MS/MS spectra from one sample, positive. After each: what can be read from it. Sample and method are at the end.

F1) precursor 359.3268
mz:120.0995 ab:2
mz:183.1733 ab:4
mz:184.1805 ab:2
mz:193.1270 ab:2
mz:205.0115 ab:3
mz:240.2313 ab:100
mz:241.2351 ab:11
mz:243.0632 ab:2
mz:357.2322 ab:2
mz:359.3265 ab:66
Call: Tentative formulas, best first: C20H43N2O3+ (score 0.29, explains 38%). Elutes at 4.7 min.

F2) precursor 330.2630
mz:76.0384 ab:87 C2H6NO2+
mz:83.0855 ab:18 C6H11+
mz:111.1135 ab:12
mz:121.0997 ab:11
mz:149.1330 ab:10 C11H17+
mz:219.2073 ab:14
mz:238.2265 ab:12
mz:312.2528 ab:100 C18H34NO3+ (loss of H2O)
mz:313.2516 ab:8
mz:330.2625 ab:42 precursor
Call: [M+H]+ of C18H35NO4; a weak lead is 3-hydroxyhexadecanoyl glycine, CCCCCCCCCCCCCC(O)CC(=O)NCC(=O)O or something close to it. A better scan would help confirm this. Estimated probability 0.54. Elutes at 6.0 min.
Possible structures for C18H35NO4 [M+H]+ (probability): 3-hydroxyhexadecanoyl glycine, CCCCCCCCCCCCCC(O)CC(=O)NCC(=O)O: 19% | none of these: 81%

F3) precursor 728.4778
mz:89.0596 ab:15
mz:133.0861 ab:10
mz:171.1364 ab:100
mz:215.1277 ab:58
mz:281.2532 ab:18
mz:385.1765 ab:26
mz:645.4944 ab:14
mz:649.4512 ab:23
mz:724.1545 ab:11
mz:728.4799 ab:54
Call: By mass alone: 133.0861 C6H13O3+, 89.0596 C4H9O2+. Elutes at 5.8 min.

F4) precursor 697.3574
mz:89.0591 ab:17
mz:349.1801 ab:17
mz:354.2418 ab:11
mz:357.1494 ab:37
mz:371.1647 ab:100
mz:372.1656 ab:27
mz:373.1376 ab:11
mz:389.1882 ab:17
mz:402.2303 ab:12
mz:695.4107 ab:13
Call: By mass alone: 89.0591 C4H9O2+. Elutes at 5.5 min.

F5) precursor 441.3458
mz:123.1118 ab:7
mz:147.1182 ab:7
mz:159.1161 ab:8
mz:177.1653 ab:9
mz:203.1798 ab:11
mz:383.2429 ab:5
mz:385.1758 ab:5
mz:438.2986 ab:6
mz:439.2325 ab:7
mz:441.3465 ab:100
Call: Best ion formula, uncertain: C28H45N2O2+. A better scan would help confirm this. Elutes at 6.0 min.

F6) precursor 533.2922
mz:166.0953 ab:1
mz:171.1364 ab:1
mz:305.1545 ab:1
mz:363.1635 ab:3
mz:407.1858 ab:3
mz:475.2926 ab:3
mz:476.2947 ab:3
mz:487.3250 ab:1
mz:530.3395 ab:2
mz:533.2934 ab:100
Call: Best ion formula, uncertain: C24H46NaO11+. Elutes at 5.0 min.

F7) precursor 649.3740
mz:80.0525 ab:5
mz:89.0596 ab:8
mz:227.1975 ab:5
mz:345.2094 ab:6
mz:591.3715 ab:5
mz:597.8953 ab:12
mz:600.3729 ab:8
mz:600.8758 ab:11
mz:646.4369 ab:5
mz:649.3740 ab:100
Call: Best ion formula, uncertain: C30H58NaO13+. A better scan would help confirm this. Elutes at 5.7 min.

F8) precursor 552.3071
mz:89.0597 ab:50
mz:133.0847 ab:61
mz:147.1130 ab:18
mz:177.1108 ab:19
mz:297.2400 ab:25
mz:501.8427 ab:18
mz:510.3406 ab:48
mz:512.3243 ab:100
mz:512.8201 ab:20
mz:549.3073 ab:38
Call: By mass alone: 89.0597 C4H9O2+. Elutes at 6.0 min.

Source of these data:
Organism: Homo sapiens
Acquired on: maXis impact HD
Preparation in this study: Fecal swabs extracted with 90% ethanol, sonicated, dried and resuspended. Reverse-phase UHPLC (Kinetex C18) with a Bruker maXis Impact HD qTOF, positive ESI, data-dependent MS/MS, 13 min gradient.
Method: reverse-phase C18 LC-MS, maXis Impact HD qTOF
Material: stool (fecal swab)
Extract: 90% ethanol-water
Project: American Gut Phase 1 - Metabolomics
Tags: human, stool, fecal, metabolome
